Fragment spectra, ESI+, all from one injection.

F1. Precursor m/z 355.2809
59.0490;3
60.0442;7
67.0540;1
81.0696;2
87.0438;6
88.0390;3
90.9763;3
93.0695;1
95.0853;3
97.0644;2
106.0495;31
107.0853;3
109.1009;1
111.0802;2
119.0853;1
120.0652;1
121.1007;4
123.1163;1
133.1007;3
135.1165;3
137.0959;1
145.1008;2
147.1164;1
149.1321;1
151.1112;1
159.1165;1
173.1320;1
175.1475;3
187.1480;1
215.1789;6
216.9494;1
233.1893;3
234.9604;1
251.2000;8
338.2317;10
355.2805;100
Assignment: Low-mass fragments fit 145.1008 C11H13+, 135.1165 C10H15+, 121.1007 C9H13+, 111.0802 C7H11O+, 107.0853 C8H11+, 106.0495 C3H8NO3+, 97.0644 C6H9O+, 95.0853 C7H11+, 88.0390 C3H6NO2+, 87.0438 C4H7O2+, 81.0696 C6H9+, 60.0442 C2H6NO+, 59.0490 C3H7O+. Formula: undetermined. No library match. Observed at 6.0 min.

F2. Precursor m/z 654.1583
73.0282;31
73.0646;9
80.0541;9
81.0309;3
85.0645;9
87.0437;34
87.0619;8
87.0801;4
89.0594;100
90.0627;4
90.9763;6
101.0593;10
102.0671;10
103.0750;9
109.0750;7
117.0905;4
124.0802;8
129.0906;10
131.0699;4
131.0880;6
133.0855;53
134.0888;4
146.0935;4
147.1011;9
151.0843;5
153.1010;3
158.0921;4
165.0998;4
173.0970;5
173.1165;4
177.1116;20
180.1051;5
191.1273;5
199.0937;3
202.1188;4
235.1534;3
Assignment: Formula candidates: C35H28NO12+, score 0.52. Assuming C35H28NO12+: fragment formulas: 129.0906 C7H13O2+, 117.0905 C6H13O2+, 103.0750 C5H11O2+, 101.0593 C5H9O2+, 89.0594 C4H9O2+, 87.0801 C5H11O+, 87.0437 C4H7O2+, 85.0645 C5H9O+, 73.0646 C4H9O+, 73.0282 C3H5O2+. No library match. Observed at 6.0 min.

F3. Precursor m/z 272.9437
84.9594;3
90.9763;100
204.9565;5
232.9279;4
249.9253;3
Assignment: Reads as inorganic or metal-containing ion. Observed at 6.1 min.

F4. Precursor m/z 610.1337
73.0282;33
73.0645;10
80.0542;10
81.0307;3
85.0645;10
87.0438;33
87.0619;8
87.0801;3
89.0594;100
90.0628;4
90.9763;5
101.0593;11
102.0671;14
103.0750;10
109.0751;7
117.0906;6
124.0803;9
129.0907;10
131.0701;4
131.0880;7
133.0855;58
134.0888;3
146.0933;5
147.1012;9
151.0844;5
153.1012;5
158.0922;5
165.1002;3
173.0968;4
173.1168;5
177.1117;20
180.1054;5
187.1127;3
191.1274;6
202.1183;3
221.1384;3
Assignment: Low-mass fragments fit 173.1168 C9H17O3+, 147.1012 C7H15O3+, 129.0907 C7H13O2+, 117.0906 C6H13O2+, 103.0750 C5H11O2+, 101.0593 C5H9O2+, 89.0594 C4H9O2+, 87.0438 C4H7O2+, 85.0645 C5H9O+, 73.0645 C4H9O+, 73.0282 C3H5O2+. Often a marker: 89.0594 (polyethylene glycol unit); isomers are possible. Formula candidates: C21H28N3O18+, score 0.19. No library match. Observed at 6.0 min.

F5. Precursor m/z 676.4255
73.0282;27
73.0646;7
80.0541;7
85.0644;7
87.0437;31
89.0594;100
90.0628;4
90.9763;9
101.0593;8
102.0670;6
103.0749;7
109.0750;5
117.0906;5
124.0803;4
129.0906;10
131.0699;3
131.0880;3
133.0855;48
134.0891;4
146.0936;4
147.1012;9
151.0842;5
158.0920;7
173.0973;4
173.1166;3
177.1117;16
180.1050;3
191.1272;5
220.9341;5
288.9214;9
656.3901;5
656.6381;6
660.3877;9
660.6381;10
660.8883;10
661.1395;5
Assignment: Low-mass fragments fit 158.0920 C6H12N3O2+, 147.1012 C7H15O3+, 129.0906 C7H13O2+, 117.0906 C6H13O2+, 103.0749 C5H11O2+, 101.0593 C5H9O2+, 89.0594 C4H9O2+, 87.0437 C4H7O2+, 85.0644 C5H9O+, 73.0646 C4H9O+, 73.0282 C3H5O2+. Often a marker: 89.0594 (polyethylene glycol unit); isomers are possible. Formula candidates: C35H58N5O8+, score 0.14; C34H62NO12+, score 0.08. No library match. Observed at 6.1 min.

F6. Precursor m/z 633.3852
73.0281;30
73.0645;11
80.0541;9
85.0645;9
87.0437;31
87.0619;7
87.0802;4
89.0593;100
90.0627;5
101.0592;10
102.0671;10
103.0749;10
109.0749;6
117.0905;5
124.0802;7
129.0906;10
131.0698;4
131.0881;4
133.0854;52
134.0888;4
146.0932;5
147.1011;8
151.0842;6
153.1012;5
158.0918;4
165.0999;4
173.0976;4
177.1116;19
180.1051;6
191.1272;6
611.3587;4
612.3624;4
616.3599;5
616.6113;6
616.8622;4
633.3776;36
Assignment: Low-mass fragments fit 147.1011 C7H15O3+, 129.0906 C7H13O2+, 117.0905 C6H13O2+, 103.0749 C5H11O2+, 101.0592 C5H9O2+, 89.0593 C4H9O2+, 87.0437 C4H7O2+, 85.0645 C5H9O+, 73.0645 C4H9O+, 73.0281 C3H5O2+. Often a marker: 89.0593 (polyethylene glycol unit); isomers are possible. Formula candidates: C33H53N4O8+, score 0.15. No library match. Observed at 6.0 min.

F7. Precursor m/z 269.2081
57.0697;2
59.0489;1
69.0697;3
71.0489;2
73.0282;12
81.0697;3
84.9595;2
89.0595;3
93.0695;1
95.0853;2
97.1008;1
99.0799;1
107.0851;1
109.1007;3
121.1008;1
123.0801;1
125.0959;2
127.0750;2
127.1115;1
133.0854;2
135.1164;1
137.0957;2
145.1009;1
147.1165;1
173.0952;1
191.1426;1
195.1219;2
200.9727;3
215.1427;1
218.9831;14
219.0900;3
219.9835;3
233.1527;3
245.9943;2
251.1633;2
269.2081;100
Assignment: Low-mass fragments fit 89.0595 C4H9O2+, 69.0697 C5H9+, 59.0489 C3H7O+, 57.0697 C4H9+. Often a marker: 89.0595 (polyethylene glycol unit); isomers are possible. Formula: undetermined. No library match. Observed at 6.0 min.

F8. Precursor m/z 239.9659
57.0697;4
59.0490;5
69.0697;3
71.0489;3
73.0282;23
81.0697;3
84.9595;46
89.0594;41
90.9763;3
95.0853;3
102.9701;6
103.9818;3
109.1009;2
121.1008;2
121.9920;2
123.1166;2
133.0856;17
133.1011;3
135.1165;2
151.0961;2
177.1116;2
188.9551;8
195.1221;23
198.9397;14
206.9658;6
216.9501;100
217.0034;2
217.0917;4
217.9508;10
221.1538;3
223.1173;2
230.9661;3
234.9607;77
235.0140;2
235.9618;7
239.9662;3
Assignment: Likely calcium adduct ion: CaC3H6NO9+. Observed at 6.1 min.

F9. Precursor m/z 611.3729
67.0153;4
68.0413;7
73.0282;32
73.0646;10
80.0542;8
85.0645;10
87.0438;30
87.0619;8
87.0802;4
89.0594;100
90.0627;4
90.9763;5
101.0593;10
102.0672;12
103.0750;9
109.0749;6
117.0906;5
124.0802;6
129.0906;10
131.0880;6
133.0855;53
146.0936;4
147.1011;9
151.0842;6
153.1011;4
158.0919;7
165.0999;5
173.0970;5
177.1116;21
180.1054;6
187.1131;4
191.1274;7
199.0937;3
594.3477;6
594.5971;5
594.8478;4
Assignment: Formula candidates: C28H55N2O12+, score 0.71; C29H51N6O8+, score 0.20. The first would be C28H51NO12 as [M+NH4]+. Assuming C28H55N2O12+: fragment formulas: 594.3477 C28H52NO12+, 191.1274 C9H19O4+, 177.1116 C8H17O4+, 147.1011 C7H15O3+, 129.0906 C7H13O2+, 117.0906 C6H13O2+, 109.0749 C6H9N2+, 103.0750 C5H11O2+, 101.0593 C5H9O2+, 89.0594 C4H9O2+, 87.0802 C5H11O+, 87.0438 C4H7O2+, 85.0645 C5H9O+, 73.0646 C4H9O+, 73.0282 C3H5O2+. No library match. Observed at 6.1 min.

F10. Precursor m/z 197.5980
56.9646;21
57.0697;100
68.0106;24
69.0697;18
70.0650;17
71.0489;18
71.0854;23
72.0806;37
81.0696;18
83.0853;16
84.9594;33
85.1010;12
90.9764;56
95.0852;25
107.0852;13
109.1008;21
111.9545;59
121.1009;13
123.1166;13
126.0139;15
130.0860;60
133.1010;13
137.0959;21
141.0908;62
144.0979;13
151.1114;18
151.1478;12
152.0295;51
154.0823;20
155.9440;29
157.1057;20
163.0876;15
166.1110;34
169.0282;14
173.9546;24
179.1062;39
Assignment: Formula: undetermined. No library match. Observed at 6.0 min.

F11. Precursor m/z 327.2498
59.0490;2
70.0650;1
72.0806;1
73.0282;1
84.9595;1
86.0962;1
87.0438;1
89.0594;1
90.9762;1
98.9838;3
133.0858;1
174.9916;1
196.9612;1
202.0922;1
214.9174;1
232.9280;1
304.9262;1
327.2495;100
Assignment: Low-mass fragments fit 89.0594 C4H9O2+, 87.0438 C4H7O2+, 86.0962 C5H12N+, 73.0282 C3H5O2+, 72.0806 C4H10N+, 70.0650 C4H8N+, 59.0490 C3H7O+. Often a marker: 89.0594 (polyethylene glycol unit), 86.0962 (leucine or isoleucine immonium), 70.0650 (proline immonium); isomers are possible. Formula: undetermined. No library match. Observed at 6.0 min.

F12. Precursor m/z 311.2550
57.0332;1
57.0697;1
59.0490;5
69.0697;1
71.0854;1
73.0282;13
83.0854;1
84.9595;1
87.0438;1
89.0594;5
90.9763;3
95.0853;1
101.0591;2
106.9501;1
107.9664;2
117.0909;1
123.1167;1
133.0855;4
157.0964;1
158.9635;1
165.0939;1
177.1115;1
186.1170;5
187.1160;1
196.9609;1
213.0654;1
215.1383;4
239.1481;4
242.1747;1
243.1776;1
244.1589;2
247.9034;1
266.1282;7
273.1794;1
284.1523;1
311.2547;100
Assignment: Low-mass fragments fit 101.0591 C5H9O2+, 89.0594 C4H9O2+, 87.0438 C4H7O2+, 73.0282 C3H5O2+, 69.0697 C5H9+, 59.0490 C3H7O+, 57.0697 C4H9+. Often a marker: 89.0594 (polyethylene glycol unit); isomers are possible. Formula: undetermined. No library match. Observed at 6.0 min.

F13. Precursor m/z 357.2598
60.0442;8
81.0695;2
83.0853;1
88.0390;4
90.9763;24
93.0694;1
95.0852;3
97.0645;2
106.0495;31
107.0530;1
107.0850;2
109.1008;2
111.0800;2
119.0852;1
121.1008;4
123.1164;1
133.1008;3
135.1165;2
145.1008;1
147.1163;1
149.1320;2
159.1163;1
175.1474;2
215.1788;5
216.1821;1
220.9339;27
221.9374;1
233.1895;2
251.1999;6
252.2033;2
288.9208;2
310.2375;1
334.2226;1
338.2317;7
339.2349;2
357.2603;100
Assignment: Best ion formula, uncertain: C18H38NaO5+. This ion alone may not settle the call. Observed at 6.0 min.

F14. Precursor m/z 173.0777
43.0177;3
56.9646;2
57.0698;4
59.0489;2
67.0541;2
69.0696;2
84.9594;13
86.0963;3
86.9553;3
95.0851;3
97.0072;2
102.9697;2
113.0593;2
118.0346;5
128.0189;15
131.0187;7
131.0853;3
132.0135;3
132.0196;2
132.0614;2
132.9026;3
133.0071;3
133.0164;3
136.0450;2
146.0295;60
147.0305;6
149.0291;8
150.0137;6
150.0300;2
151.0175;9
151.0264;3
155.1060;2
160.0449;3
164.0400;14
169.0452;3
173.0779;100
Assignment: Best ion formula, uncertain: C6H14NaO4+. This ion alone may not settle the call. Observed at 6.1 min.

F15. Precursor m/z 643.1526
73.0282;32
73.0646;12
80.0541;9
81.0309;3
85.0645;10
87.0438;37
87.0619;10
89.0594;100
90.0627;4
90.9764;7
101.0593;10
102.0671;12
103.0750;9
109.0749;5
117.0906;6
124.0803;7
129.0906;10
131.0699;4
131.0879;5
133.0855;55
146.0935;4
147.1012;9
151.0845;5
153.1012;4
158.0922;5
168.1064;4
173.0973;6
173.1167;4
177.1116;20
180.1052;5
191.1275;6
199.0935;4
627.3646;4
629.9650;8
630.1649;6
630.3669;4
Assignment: Low-mass fragments fit 158.0922 C6H12N3O2+, 147.1012 C7H15O3+, 129.0906 C7H13O2+, 117.0906 C6H13O2+, 103.0750 C5H11O2+, 101.0593 C5H9O2+, 89.0594 C4H9O2+, 87.0438 C4H7O2+, 85.0645 C5H9O+, 73.0646 C4H9O+, 73.0282 C3H5O2+. Often a marker: 89.0594 (polyethylene glycol unit); isomers are possible. Formula candidates: C20H35O23+, score 0.12. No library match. Observed at 6.1 min.

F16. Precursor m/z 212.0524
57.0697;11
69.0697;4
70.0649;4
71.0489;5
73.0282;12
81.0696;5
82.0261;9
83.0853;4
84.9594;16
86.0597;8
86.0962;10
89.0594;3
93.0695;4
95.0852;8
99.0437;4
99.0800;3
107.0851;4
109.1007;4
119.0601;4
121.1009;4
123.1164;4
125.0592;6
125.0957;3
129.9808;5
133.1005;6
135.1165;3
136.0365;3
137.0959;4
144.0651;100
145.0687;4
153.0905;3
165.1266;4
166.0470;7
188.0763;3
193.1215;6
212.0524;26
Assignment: Ion C7H11NNaO5+, likely [M+Na]+ of C7H11NO5; structure open. Observed at 6.0 min.
Assigned peaks: 212.0524 = C7H11NNaO5+ (precursor) | 166.0470 = C6H9NNaO3+ | 144.0651 = C6H10NO3+ | 125.0592 = C7H9O2+ | 99.0437 = C5H7O2+ | 86.0597 = C4H8NO+ | 82.0261 = C2H5NNaO+ | 81.0696 = C6H9+ | 73.0282 = C3H5O2+ | 71.0489 = C4H7O+ | 70.0649 = C4H8N+ | 69.0697 = C5H9+ | 57.0697 = C4H9+

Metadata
Organism or sample type: Archangium primigenium
Acquired on: Orbitrap Fusion
Method: Orbitrap Fusion
Project: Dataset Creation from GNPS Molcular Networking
